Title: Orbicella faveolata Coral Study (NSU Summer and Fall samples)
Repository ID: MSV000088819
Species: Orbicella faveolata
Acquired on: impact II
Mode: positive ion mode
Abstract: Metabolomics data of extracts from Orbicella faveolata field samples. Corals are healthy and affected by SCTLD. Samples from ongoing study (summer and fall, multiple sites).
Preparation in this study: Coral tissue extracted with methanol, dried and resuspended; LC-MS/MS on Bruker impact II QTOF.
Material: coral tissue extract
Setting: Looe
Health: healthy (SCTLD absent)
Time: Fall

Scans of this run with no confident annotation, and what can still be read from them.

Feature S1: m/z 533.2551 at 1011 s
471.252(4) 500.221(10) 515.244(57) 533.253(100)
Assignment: Likely formula C33H32N4O3 ([M+H]+, ion C33H33N4O3+). Class: Tetrapyrroles and derivatives. (p = 0.80).
Assigned peaks: 471.252 C32H31N4+ (loss of CH2O3); 500.221 C32H28N4O2+•; 515.244 C33H31N4O2+ (loss of H2O); 533.253 C33H33N4O3+ (precursor)

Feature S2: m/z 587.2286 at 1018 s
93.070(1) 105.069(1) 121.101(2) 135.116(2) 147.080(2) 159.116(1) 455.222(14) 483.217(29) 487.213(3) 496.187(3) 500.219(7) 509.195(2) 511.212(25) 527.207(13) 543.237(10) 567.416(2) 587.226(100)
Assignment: Ion formula probably C35H31N4O5+. A better scan would help confirm this. (p = 0.68).
Assigned peaks: 93.070 C7H9+; 105.069 C8H9+; 121.101 C9H13+; 135.116 C10H15+; 147.080 C10H11O+; 487.213 C31H27N4O2+; 496.187 C29H26N3O5+ (loss of C6H5N); 509.195 C33H25N4O2+ (loss of C2H6O3); 511.212 C33H27N4O2+ (loss of C2H4O3); 527.207 C33H27N4O3+ (loss of C2H4O2); 543.237 C34H31N4O3+ (loss of CO2); 587.226 C35H31N4O5+ (precursor)
Structure candidates for C35H30N4O5 [M+H]+, most likely first: C=CC1=C(C)c2cc3[nH]c(c(C=CC(=O)O)c3C)c3c4nc(cc5[nH]c(cc1n2)c(C)c5C=C)C(C)=C4C(=O)C3C(=O)OC 0.27; not listed 0.73

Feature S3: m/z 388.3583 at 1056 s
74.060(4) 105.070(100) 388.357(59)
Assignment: Ion formula probably C26H46NO+. (p = 0.79).
Assigned peaks: 74.060 C3H8NO+; 105.070 C8H9+; 388.357 C26H46NO+ (precursor)

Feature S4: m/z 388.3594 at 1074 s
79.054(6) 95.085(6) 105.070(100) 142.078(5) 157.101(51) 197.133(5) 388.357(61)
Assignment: Ion formula probably C26H46NO+. (p = 0.79).
Assigned peaks: 79.054 C6H7+; 95.085 C7H11+; 105.070 C8H9+; 157.101 C12H13+; 197.133 C15H17+; 388.357 C26H46NO+ (precursor)

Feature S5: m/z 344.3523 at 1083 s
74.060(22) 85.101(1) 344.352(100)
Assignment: Composition C21H46NO2+; not identified further. May be an in-source fragment. (p = 1.00).
Assigned peaks: 74.060 C3H8NO+; 85.101 C6H13+; 344.352 C21H46NO2+ (precursor)

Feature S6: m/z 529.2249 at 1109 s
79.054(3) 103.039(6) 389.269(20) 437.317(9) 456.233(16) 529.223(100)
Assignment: By mass alone: 103.039 C4H7O3+, 79.054 C6H7+. No formula scored well. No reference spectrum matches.

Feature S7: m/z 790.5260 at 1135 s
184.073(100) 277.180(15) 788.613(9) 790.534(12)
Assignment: Ion formula probably C41H77NO11P+. A better scan would help confirm this. (p = 0.76).
Assigned peaks: 277.180 C17H25O3+

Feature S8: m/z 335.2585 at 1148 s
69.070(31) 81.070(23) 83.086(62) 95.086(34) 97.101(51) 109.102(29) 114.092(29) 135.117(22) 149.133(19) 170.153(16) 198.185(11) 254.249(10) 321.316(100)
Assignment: Ion formula probably C21H35O3+. A better scan would help confirm this. (p = 0.86).
Assigned peaks: 69.070 C5H9+; 81.070 C6H9+; 83.086 C6H11+; 95.086 C7H11+; 97.101 C7H13+; 109.102 C8H13+; 135.117 C10H15+; 149.133 C11H17+
Structure candidates for C21H34O3 [M+H]+, most likely first: CC1CCC(C)(COC(=O)C2C(=O)C3(C)CCC2C3(C)C)C1(C)C 0.09; 3-[(Z)-hexadec-7-enyl]-4-methylfuran-2,5-dione, CCCCCCCCC=CCCCCCCC1=C(C)C(=O)OC1=O 0.07; 3-[(Z)-hexadec-4-enyl]-4-methylfuran-2,5-dione, CCCCCCCCCCCC=CCCCC1=C(C)C(=O)OC1=O 0.05; not listed 0.79

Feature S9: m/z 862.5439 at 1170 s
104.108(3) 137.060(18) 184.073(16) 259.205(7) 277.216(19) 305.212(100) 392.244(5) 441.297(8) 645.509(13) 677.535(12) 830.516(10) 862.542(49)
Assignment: Ion formula probably C44H81NO13P+. (p = 0.52).
Assigned peaks: 137.060 C8H9O2+; 259.205 C18H27O+; 277.216 C18H29O2+; 305.212 C19H29O3+; 392.244 C22H34NO5+; 441.297 C21H46O7P+; 645.509 C40H69O6+; 677.535 C41H73O7+; 830.516 C43H77NO12P+ (loss of CH4O); 862.542 C44H81NO13P+ (precursor)
Structure candidates for C44H80NO13P [M+H]+, most likely first: CCCCCCCCCCCCCCCCCC(=O)OCC(COP(=O)(O)OCC(N)C(=O)O)OC(=O)CCCCCCC1C(O)CC(=O)C1C=CC(O)CCCCC 0.07; CCCCCCCCCCCCCCCCCC(=O)OC(COC(=O)CCCCCCC1C(=O)CC(O)C1C=CC(O)CCCCC)COP(=O)(O)OCC(N)C(=O)O 0.05; not listed 0.88

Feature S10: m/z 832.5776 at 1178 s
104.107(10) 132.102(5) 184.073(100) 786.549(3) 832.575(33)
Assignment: By mass alone: 132.102 C6H14NO2+, 104.107 C5H14NO+. No formula scored well. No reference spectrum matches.

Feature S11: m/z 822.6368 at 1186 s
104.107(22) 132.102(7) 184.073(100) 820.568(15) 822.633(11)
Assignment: Likely formula C48H88NO7P ([M+H]+, ion C48H89NO7P+). (p = 0.78).
Assigned peaks: 104.107 C5H14NO+; 132.102 C6H14NO2+; 822.633 C48H89NO7P+ (precursor)

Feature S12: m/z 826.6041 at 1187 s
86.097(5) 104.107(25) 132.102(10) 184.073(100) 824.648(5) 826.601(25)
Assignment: By mass alone: 132.102 C6H14NO2+, 104.107 C5H14NO+. Often a marker: 104.107 (choline); isomers are possible. No formula scored well. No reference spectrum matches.

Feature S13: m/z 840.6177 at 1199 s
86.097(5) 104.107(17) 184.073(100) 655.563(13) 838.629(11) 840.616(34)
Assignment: By mass alone: 104.107 C5H14NO+, 86.097 C5H12N+. Often a marker: 104.107 (choline); isomers are possible. No formula scored well. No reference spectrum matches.

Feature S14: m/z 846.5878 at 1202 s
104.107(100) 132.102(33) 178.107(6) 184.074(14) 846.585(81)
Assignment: Ion formula probably C52H80NO8+.
Assigned peaks: 104.107 C5H14NO+; 132.102 C6H14NO2+; 178.107 C7H16NO4+; 846.585 C52H80NO8+ (precursor)

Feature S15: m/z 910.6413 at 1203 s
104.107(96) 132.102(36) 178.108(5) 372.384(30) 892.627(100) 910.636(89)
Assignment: Mass differences fit H2O to 892.627. By mass alone: 132.102 C6H14NO2+, 104.107 C5H14NO+. Often a marker: 104.107 (choline); isomers are possible. No formula scored well. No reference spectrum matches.
